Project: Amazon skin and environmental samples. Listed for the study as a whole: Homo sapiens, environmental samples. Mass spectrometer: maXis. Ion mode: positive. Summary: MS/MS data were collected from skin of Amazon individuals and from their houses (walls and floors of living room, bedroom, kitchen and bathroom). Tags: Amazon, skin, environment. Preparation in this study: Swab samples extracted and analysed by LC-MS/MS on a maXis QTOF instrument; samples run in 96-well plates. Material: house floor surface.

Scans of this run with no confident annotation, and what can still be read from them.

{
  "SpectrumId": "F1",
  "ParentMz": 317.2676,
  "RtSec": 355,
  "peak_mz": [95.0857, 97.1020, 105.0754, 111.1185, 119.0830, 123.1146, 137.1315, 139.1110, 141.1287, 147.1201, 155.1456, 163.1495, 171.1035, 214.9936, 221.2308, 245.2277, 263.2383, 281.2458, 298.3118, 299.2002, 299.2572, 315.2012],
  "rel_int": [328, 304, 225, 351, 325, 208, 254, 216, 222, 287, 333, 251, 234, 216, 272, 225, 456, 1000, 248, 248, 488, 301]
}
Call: Best ion formula, uncertain: C18H37O4+.

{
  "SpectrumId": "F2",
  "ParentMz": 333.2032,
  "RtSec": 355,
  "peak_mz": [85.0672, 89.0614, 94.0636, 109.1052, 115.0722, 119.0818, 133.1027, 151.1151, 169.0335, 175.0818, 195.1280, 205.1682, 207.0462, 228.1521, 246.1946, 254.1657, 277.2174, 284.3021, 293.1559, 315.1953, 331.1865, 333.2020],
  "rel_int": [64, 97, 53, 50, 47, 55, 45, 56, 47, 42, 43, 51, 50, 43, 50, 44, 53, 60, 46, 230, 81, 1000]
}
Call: Composition C18H30NaO4+; not identified further. This ion alone may not settle the call.

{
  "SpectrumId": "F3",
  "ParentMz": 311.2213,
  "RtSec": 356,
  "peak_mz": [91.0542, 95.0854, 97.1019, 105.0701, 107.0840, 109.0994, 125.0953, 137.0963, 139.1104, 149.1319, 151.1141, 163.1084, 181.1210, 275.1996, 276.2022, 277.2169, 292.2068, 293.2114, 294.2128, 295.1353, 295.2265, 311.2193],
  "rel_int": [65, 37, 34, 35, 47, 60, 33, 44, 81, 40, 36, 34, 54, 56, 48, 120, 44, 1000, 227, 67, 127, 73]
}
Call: C18H31O4+; most likely C18H30O4 as [M+H]+. No structure assigned.
Peak assignments: 91.0542 = C7H7+ | 137.0963 = C9H13O+ loss of C9H18O3 | 275.1996 = C18H27O2+ loss of 2 H2O | 293.2114 = C18H29O3+ loss of H2O | 311.2193 = C18H31O4+ (precursor)

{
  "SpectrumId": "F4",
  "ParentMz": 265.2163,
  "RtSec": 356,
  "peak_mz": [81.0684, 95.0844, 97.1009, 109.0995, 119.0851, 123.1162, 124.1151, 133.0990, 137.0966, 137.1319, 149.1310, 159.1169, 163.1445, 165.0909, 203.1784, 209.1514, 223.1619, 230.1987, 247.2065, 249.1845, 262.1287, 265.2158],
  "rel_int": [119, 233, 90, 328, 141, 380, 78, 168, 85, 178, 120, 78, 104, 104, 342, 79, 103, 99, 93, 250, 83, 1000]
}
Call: Best ion formula, uncertain: C17H29O2+. This scan alone may not settle the call.

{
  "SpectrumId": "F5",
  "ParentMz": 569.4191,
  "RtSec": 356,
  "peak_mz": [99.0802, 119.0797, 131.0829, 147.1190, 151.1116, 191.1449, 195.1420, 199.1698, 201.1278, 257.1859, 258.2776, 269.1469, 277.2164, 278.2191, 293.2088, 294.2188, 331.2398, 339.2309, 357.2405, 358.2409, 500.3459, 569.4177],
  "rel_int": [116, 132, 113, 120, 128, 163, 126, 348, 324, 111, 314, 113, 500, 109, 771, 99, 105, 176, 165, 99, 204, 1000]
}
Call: Unknown.

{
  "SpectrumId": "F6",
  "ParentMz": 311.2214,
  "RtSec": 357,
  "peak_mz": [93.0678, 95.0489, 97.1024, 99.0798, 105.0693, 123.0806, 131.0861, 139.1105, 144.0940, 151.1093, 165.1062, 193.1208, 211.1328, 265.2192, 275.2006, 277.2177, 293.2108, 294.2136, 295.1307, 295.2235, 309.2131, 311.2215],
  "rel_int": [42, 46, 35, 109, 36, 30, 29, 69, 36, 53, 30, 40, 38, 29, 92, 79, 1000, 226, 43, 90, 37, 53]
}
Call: C18H31O4+; most likely C18H30O4 as [M+H]+. No structure assigned.
Peak assignments: 95.0489 = C6H7O+ | 99.0798 = C6H11O+ | 275.2006 = C18H27O2+ loss of 2 H2O | 293.2108 = C18H29O3+ loss of H2O | 311.2215 = C18H31O4+ (precursor)

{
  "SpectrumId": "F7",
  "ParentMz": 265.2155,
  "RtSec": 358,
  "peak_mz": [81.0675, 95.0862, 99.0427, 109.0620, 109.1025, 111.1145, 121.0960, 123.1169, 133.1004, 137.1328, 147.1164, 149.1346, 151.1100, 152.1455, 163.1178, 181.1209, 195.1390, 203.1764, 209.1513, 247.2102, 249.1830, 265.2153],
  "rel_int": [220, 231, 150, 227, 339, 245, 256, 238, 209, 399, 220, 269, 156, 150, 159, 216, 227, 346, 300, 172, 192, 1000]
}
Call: Best ion formula, uncertain: C17H29O2+.

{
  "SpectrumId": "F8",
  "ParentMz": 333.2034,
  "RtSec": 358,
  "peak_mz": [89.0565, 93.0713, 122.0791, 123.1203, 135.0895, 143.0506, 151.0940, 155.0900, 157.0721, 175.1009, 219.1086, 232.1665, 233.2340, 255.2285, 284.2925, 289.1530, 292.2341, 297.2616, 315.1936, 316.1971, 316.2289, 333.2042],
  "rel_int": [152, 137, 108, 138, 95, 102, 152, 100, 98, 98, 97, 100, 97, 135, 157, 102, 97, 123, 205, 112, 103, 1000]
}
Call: Composition C18H30NaO4+; not identified further. This ion alone may not settle the call.

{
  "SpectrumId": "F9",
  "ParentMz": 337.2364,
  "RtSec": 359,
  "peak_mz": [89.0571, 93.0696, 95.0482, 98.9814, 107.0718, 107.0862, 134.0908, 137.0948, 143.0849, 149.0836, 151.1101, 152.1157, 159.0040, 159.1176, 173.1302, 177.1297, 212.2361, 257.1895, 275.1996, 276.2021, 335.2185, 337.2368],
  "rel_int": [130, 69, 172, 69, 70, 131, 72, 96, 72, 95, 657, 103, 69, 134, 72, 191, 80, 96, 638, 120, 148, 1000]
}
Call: Best ion formula, uncertain: C20H33O4+.

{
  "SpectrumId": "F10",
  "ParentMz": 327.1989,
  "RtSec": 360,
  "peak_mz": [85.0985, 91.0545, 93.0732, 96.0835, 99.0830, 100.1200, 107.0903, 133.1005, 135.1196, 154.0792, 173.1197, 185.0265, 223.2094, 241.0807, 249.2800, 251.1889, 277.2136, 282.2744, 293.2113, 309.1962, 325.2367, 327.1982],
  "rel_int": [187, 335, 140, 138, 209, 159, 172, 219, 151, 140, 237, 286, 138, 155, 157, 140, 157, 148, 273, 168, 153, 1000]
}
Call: Best ion formula, uncertain: C18H31O3S+. Much of the strong signal is not assigned to this ion.

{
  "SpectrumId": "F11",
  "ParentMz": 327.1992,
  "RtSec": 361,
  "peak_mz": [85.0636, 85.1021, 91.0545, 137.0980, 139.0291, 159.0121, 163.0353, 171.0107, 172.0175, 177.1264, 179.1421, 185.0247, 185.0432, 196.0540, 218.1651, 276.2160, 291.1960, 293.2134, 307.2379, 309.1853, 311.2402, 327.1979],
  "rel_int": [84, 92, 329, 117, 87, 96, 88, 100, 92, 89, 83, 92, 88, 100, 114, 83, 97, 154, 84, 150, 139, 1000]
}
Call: Best ion formula, uncertain: C18H31O3S+. This scan alone may not settle the call.

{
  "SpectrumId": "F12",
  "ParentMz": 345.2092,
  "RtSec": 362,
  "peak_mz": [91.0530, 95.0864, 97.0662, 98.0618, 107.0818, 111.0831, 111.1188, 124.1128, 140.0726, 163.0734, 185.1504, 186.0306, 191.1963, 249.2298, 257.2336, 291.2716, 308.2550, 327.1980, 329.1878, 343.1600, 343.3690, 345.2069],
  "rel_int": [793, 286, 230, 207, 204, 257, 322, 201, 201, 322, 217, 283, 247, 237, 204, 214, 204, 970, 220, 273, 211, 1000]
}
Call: Best ion formula, uncertain: C18H33O4S+. May be an in-source fragment. Much of the strong signal is not assigned to this ion.

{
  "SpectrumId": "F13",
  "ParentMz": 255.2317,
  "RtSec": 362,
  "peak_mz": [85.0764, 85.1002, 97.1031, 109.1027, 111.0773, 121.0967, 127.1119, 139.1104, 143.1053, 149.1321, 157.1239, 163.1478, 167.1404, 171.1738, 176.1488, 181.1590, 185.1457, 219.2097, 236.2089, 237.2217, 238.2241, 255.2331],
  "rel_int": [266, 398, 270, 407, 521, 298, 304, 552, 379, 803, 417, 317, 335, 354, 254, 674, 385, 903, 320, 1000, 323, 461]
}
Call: Composition C16H31O2+; not identified further. Much of the strong signal is not assigned to this ion.

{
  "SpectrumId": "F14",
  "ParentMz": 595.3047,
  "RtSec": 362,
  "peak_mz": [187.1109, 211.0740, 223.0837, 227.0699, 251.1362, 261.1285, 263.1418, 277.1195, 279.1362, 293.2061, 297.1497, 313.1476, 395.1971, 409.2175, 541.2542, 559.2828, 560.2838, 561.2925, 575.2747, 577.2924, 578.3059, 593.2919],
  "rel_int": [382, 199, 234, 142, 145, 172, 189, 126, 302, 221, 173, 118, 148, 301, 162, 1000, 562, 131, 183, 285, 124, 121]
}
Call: Mass differences fit H2O to 577.2924, 2 H2O to 559.2828.

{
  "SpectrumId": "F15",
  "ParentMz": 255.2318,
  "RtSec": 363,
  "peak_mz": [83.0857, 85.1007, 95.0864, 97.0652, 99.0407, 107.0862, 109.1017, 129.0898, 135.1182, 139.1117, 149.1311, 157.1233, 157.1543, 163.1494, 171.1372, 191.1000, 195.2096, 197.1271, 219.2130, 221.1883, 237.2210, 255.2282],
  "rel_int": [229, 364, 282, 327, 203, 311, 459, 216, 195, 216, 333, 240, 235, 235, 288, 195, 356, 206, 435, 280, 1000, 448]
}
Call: C16H31O2+; most likely C16H30O2 as [M+H]+. No structure assigned.

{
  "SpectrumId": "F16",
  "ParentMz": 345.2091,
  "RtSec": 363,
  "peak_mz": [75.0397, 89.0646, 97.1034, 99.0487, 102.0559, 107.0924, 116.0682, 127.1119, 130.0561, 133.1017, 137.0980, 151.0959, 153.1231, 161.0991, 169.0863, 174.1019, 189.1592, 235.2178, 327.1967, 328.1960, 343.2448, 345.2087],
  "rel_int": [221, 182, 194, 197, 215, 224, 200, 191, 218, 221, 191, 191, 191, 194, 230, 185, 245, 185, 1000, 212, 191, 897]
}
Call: Mass differences fit H2O to 327.1967. By mass alone: 174.1019 C10H12N3+, 133.1017 C10H13+, 102.0559 C4H8NO2+.

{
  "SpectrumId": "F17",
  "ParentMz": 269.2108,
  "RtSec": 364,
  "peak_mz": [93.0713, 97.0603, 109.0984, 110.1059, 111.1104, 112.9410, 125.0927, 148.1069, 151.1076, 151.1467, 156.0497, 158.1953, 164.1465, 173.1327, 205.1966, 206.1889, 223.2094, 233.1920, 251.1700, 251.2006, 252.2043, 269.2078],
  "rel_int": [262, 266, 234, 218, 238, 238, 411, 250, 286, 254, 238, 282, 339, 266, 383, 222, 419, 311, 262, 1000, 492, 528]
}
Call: Mass differences fit H2O to 251.2006.

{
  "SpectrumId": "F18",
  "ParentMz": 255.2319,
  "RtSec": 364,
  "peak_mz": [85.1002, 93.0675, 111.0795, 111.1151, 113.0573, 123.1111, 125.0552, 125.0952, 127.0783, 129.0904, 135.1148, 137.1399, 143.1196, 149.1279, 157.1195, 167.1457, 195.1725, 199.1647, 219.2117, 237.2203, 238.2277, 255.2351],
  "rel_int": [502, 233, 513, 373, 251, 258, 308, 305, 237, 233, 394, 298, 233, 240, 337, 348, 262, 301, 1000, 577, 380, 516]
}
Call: Mass differences fit H2O to 237.2203. By mass alone: 85.1002 C6H13+.

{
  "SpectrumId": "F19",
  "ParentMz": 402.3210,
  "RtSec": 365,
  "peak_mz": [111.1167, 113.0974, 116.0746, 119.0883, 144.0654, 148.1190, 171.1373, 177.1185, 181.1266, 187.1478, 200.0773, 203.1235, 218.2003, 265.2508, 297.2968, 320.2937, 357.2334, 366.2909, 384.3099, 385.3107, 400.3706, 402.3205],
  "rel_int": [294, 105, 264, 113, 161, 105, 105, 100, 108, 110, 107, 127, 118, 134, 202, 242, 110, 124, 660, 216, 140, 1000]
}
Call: Best ion formula, uncertain: C22H44NO5+.

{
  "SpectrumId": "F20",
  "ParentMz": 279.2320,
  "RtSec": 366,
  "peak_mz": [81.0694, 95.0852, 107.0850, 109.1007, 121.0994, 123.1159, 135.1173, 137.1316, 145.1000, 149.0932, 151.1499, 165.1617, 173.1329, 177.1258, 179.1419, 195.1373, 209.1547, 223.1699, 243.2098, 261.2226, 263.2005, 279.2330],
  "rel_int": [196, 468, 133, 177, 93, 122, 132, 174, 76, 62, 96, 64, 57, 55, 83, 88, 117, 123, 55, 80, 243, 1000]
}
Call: Likely the lipid FA 18:3 (C18H30O2, [M+H]+).
Peak assignments: 81.0694 = C6H9+ loss of C12H22O2 | 95.0852 = C7H11+ loss of C11H20O2 | 107.0850 = C8H11+ loss of C10H20O2 | 109.1007 = C8H13+ loss of C10H18O2 | 123.1159 = C9H15+ loss of C9H16O2 | 135.1173 = C10H15+ loss of C8H16O2 | 137.1316 = C10H17+ loss of C8H14O2 | 179.1419 = C12H19O+ loss of C6H12O | 195.1373 = C12H19O2+ loss of C6H12 | 209.1547 = C13H21O2+ loss of C5H10 | 223.1699 = C14H23O2+ loss of C4H8 | 243.2098 = C18H27+ loss of 2 H2O | 261.2226 = C18H29O+ loss of H2O | 263.2005 = C17H27O2+ loss of CH4 | 279.2330 = C18H31O2+ (precursor)

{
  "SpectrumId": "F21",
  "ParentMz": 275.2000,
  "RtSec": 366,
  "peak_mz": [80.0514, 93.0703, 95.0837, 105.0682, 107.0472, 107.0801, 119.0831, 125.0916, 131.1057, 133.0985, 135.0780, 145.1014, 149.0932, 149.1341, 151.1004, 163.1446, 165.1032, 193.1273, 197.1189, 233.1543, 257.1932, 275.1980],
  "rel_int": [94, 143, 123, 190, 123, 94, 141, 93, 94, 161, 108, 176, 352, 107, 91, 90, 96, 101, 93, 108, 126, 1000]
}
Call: By mass alone: 145.1014 C11H13+, 93.0703 C7H9+.

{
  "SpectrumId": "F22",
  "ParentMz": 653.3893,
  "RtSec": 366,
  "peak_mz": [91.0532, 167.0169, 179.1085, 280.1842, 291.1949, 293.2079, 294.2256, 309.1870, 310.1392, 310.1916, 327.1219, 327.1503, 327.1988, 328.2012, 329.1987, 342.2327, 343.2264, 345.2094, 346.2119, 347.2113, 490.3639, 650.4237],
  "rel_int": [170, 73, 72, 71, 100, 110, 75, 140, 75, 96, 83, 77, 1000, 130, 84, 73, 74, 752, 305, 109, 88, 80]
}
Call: Composition C36H61O6S2+; not identified further. This scan alone may not settle the call.
Peak assignments: 91.0532 = C7H7+ | 167.0169 = C8H7O2S+ | 291.1949 = C18H27O3+ | 327.1988 = C18H31O3S+ | 329.1987 = C18H33OS2+ | 343.2264 = C22H31O3+ | 345.2094 = C18H33O4S+
